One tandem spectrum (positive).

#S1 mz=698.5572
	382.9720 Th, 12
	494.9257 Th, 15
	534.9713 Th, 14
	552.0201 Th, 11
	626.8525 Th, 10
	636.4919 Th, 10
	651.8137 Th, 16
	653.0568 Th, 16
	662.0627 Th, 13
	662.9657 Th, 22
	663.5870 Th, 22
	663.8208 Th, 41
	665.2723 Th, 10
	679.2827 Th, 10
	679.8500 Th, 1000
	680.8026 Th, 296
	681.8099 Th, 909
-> Reads as inorganic or metal-containing ion. Estimated probability 0.65. RT 308 s.

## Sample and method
Sample origin: Fungi
Acquired on: amaZon X
Preparation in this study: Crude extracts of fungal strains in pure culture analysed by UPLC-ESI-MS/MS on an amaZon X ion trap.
Method: UPLC-ESI-MS/MS, amaZon X
Material: crude extract of pure fungal culture
Setting: root endosphere isolate
Dataset: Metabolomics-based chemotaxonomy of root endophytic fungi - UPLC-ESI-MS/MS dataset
Keywords: Endophytes, Fungi
